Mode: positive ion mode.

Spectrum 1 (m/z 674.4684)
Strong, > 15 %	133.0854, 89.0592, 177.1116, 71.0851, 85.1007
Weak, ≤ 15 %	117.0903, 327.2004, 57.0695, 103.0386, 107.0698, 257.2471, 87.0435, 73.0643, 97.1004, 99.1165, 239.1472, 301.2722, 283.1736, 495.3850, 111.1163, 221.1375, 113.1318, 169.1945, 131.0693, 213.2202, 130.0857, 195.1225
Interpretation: Peaks explained: 177.1116 C8H17O4+, 133.0854 C6H13O3+, 89.0592 C4H9O2+, 71.0851 C5H11+. Ion formula probably C32H68NO13+. It comes off at 562 s.

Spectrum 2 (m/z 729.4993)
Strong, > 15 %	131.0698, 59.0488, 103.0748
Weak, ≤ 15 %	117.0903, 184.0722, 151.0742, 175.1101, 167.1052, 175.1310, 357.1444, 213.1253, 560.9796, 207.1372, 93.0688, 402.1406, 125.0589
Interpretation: Ion formula probably C36H73O14+. A better scan would help confirm this. It comes off at 540 s.
Candidates for C36H72O14 [M+H]+, with the chance of each: CC(O)COC(C)COC(C)COC(C)COC(C)COC(C)COC(C)COC(C)COC(C)COC(C)COC(C)COCCC(=O)O: 12%; other: 88%

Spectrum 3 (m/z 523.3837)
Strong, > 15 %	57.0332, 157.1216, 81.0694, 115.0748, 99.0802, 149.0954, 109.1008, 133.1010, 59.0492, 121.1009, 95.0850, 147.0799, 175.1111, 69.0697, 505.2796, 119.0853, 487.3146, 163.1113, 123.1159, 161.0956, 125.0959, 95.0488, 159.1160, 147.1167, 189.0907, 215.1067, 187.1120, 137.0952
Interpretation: Likely formula C27H54O9 ([M+H]+, ion C27H55O9+). Likely class: Organooxygen compounds. A better scan would help confirm this. It comes off at 552 s.
Candidates, with the chance of each: PPG (9), CC(O)COC(C)COC(C)COC(C)COC(C)COC(C)COC(C)COC(C)COC(C)CO as [M+H-H2O]+: 13%; C=CCOCC(C)OCC(C)OCC(C)OCC(C)OCC(C)OCC(C)OCC(C)OCC(C)O as [M+H]+ (in silico): 11%; C=CCOC(C)COC(C)COC(C)COC(C)COC(C)COC(C)COC(C)COC(C)CO as [M+H]+ (in silico): 3%; other: 73%

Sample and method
Source given for the study: environmental samples
MS platform: LTQ Orbitrap Elite
Preparation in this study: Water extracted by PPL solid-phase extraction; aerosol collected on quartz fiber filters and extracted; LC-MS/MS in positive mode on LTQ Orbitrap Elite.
Method: LC-MS/MS positive mode, LTQ Orbitrap Elite
Extract: PPL solid-phase extraction
Material: seawater or river water
Setting: surf zone
Site: Border Field
Latitude and longitude as deposited: 32.54 N, 117.13 W
Study: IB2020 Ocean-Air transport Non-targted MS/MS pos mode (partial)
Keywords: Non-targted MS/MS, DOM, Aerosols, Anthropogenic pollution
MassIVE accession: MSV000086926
